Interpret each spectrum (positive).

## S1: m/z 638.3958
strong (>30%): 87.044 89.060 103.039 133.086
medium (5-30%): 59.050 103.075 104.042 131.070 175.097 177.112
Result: Likely formula C27H56O15 ([M+NH4]+, ion C27H60NO15+). Retention time: 185 s.

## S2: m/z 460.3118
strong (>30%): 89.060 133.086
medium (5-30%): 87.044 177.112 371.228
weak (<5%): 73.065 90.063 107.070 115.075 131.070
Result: Likely formula C20H42O10 ([M+NH4]+, ion C20H46NO10+). Class: Organooxygen compounds. Retention time: 185 s.
Chance of each structure for C20H42O10 [M+NH4]+: PEG-10EO, CCOCCOCCOCCOCCOCCOCCOCCOCCOCCO: 0.49; something else: 0.51

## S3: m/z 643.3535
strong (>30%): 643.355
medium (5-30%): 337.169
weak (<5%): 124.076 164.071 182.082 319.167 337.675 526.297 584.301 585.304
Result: Ion formula probably C27H56NaO15+. This ion alone may not settle the call. Retention time: 186 s.

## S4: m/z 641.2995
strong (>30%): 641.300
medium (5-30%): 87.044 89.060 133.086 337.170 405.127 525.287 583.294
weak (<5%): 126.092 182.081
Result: Peaks explained: 89.060 C4H9O2+, 87.044 C4H7O2+. Likely formula C26H50O16 ([M+Na]+, ion C26H50NaO16+). Retention time: 187 s.

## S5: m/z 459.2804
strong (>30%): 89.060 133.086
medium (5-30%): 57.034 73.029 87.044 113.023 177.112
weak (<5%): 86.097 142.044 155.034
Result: [M+H]+ of C20H42O11, probably decaethylene glycol, OCCOCCOCCOCCOCCOCCOCCOCCOCCOCCO. Retention time: 187 s.
Chance of each structure for C20H42O11 [M+H]+: decaethylene glycol, OCCOCCOCCOCCOCCOCCOCCOCCOCCOCCO: 0.89; something else: 0.11

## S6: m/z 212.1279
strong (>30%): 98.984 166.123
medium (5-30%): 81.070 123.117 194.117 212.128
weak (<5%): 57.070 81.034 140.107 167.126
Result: Likely formula C11H17NO3 ([M+H]+, ion C11H18NO3+). Some main peaks are unassigned, so the spectrum may be mixed. Retention time: 188 s.

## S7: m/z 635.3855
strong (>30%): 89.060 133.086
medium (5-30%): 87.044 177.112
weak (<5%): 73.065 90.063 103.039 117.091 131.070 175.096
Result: Main product ions: 177.112 C8H17O4+, 89.060 C4H9O2+, 87.044 C4H7O2+. [M+H]+ of C28H58O15, probably HO-PEG14-OH, OCCOCCOCCOCCOCCOCCOCCOCCOCCOCCOCCOCCOCCOCCO. Class: Organooxygen compounds. Retention time: 188 s.
Chance of each structure for C28H58O15 [M+H]+: HO-PEG14-OH, OCCOCCOCCOCCOCCOCCOCCOCCOCCOCCOCCOCCOCCOCCO: 0.83; something else: 0.17

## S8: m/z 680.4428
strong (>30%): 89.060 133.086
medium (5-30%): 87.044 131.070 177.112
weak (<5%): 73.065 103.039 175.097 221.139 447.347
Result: Likely formula C30H62O15 ([M+NH4]+, ion C30H66NO15+). Class: Organooxygen compounds. Retention time: 188 s.
Chance of each structure for C30H62O15 [M+NH4]+: CCOCCOCCOCCOCCOCCOCCOCCOCCOCCOCCOCCOCCOCCOCCO: 0.43; OCCOCCOCCOCCOCCOCCOCCCCOCCOCCOCCOCCOCCOCCOCCO: 0.17; something else: 0.40

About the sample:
Species: Homo sapiens
Instrument: Q Exactive
Study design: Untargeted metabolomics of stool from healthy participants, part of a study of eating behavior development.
Clinical group: healthy
Extract: ethanol-water (9:1)
Material: stool
Method: C18 RP-UHPLC, Q Exactive, positive mode
Dataset: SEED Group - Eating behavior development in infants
Tags: Metabolomics
